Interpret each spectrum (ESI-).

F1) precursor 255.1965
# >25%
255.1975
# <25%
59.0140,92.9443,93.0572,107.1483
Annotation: Tentative composition C15H27O3-. The spectrum may be mixed. Retention 15.4 min. Collision energy 30.

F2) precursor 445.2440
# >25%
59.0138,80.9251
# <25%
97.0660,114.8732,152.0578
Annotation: Tentative composition C22H37O9-. A better scan would help confirm this. (p = 0.89) The spectrum may be mixed. Retention 15.4 min. Collision energy 30.
Fragment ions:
  59.0138 C2H3O2-
  97.0660 C6H9O-

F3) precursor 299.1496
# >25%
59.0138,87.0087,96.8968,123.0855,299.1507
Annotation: Ion formula C15H23O6-; adduct and structure open. A better scan would help confirm this. (p = 0.96) The spectrum may be mixed. Retention 15.4 min. Collision energy 30.
Fragment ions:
  59.0138 C2H3O2-
  87.0087 C3H3O3-
  299.1507 C15H23O6- precursor

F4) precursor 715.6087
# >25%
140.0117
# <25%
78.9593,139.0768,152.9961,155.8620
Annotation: Likely formula C40H80O6 ([M+CH3COO]-, ion C42H83O8-). A better scan would help confirm this. (p = 0.70) The spectrum may be mixed. Retention 15.4 min. Collision energy 30.
Fragment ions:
  139.0768 C8H11O2-
  140.0117 C6H4O4-•

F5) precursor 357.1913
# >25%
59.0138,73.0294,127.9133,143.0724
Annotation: Tentative composition C18H29O7-. (p = 0.90) The spectrum may be mixed. Retention 15.4 min. Collision energy 30.
Fragment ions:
  59.0138 C2H3O2-
  73.0294 C3H5O2-

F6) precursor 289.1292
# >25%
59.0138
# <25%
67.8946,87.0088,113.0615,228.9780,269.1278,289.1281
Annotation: Tentative composition C13H21O7-. (p = 0.80) The spectrum may be mixed. Retention 15.4 min. Collision energy 30.
Fragment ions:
  59.0138 C2H3O2-
  87.0088 C3H3O3-
  113.0615 C6H9O2-
  289.1281 C13H21O7- precursor

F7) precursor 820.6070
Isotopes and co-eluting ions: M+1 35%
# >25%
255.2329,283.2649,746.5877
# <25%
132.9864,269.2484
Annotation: Tentative composition C44H87NO10P-. A better scan would help confirm this. (p = 0.70). Retention 15.4 min. Collision energy 30.
Fragment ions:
  255.2329 C16H31O2-
  269.2484 C17H33O2-
  283.2649 C18H35O2-

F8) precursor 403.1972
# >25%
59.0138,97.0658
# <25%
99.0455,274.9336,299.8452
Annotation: Tentative composition C19H31O9-. (p = 0.62) The spectrum may be mixed. Retention 15.4 min. Collision energy 30.
Fragment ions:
  59.0138 C2H3O2-
  97.0658 C6H9O-
  99.0455 C5H7O2-

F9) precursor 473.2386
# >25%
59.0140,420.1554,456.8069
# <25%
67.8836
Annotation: Tentative composition C23H37O10-. (p = 0.64) The spectrum may be mixed. Retention 15.4 min. Collision energy 30.
Fragment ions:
  59.0140 C2H3O2-

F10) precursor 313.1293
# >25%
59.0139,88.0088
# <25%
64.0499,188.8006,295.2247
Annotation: Tentative composition C15H21O7-. A better scan would help confirm this. (p = 0.81) The spectrum may be mixed. Retention 15.4 min. Collision energy 30.
Fragment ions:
  59.0139 C2H3O2-

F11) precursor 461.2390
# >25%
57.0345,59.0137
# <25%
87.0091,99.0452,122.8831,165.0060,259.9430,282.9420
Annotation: Tentative composition C22H37O10-. (p = 0.71) The spectrum may be mixed. Retention 15.4 min. Collision energy 30.
Fragment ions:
  57.0345 C3H5O-
  59.0137 C2H3O2-
  87.0091 C3H3O3-
  99.0452 C5H7O2-

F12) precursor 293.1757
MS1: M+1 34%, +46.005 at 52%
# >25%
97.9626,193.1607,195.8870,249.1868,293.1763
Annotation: Likely formula C17H26O4 ([M-H]-, ion C17H25O4-). (p = 0.88). Retention 15.4 min. Collision energy 30.
Fragment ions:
  193.1607 C13H21O-
  249.1868 C16H25O2- (loss of CO2)
  293.1763 C17H25O4- precursor
Candidates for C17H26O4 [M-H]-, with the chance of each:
  CC(C(=O)O)C(=O)OC1(C(C)C)C2CC3CC(C2)CC1C3 9%
  CC(C(=O)O)C(=O)OC1(C(C)C)CC2CC1C1CCCC21 4%
  CC(C(=O)O)C(=O)OC(C)(C)C1CC2CC1C1CCCC21 3%
  not listed 84%

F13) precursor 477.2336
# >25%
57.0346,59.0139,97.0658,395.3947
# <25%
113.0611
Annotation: Tentative composition C22H37O11-. A better scan would help confirm this. (p = 0.83) The spectrum may be mixed. Retention 15.4 min. Collision energy 30.
Fragment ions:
  57.0346 C3H5O-
  59.0139 C2H3O2-
  97.0658 C6H9O-
  113.0611 C6H9O2-

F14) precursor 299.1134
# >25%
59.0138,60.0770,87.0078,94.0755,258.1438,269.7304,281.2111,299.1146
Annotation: Tentative composition C14H19O7-. A better scan would help confirm this. The spectrum may be mixed. Retention 15.4 min. Collision energy 30.

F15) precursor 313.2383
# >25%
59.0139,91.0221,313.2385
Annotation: Tentative composition C18H33O4-. (p = 0.90) The spectrum may be mixed. Retention 15.4 min. Collision energy 30.
Fragment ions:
  59.0139 C2H3O2-
  313.2385 C18H33O4- precursor

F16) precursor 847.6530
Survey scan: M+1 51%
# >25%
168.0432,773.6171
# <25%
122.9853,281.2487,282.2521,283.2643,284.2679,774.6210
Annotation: Likely the lipid SM 39:1;O3 (C44H89N2O7P, [M+CH3COO]-). (p = 0.89). Retention 15.4 min. Collision energy 30.
Fragment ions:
  168.0432 C4H11NO4P-
  281.2487 C18H33O2-
  283.2643 C18H35O2-
  773.6171 C43H86N2O7P- (loss of C3H6O2)

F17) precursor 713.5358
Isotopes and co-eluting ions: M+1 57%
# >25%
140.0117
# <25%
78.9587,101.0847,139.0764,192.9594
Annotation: Tentative composition C44H73O7-. A better scan would help confirm this. (p = 0.71). Retention 15.4 min. Collision energy 30.
Fragment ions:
  139.0764 C8H11O2-
  140.0117 C6H4O4-•

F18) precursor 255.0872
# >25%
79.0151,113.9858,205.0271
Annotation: Tentative composition C12H15O6-. The spectrum may be mixed. Retention 15.4 min. Collision energy 30.

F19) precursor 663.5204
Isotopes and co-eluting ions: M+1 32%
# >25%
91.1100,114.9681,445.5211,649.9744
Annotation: Reads as inorganic or metal-containing ion. (p = 0.65). Retention 15.4 min. Collision energy 30.

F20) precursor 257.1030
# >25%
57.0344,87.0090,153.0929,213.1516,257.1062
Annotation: Likely formula C12H18O6 ([M-H]-, ion C12H17O6-). A better scan would help confirm this. (p = 0.73) The spectrum may be mixed. Retention 15.4 min. Collision energy 30.
Fragment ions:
  57.0344 C3H5O-
  87.0090 C3H3O3-
  153.0929 C9H13O2-

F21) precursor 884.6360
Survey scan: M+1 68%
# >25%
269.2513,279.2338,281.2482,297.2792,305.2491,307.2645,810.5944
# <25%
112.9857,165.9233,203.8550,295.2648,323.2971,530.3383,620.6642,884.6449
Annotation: Tentative composition C49H91NO10P-. (p = 0.86). Retention 15.4 min. Collision energy 30.
Fragment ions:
  279.2338 C18H31O2-
  281.2482 C18H33O2-
  295.2648 C19H35O2-
  297.2792 C19H37O2-
  305.2491 C20H33O2-
  307.2645 C20H35O2-
  530.3383 C28H51O7P-•
  884.6449 C49H91NO10P- precursor

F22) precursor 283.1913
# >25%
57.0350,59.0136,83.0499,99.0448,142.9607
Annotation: Likely formula C16H28O4 ([M-H]-, ion C16H27O4-). (p = 0.74) The spectrum may be mixed. Retention 15.4 min. Collision energy 30.
Fragment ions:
  57.0350 C3H5O-
  59.0136 C2H3O2-
  83.0499 C5H7O-
  99.0448 C5H7O2-

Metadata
Sample origin: Caenorhabditis elegans
Mass spectrometer: Thermo Orbitrap ID-X Tribrid
Study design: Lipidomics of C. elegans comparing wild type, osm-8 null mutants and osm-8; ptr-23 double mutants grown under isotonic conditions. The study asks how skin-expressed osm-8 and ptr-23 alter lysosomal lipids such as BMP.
Sample: material: whole worms (day 1 adults); medium: NGM plates with OP50, 51 mM NaCl; genotype: wild type; method: negative mode lipidomics, C18; time: day 1 adult
Dataset: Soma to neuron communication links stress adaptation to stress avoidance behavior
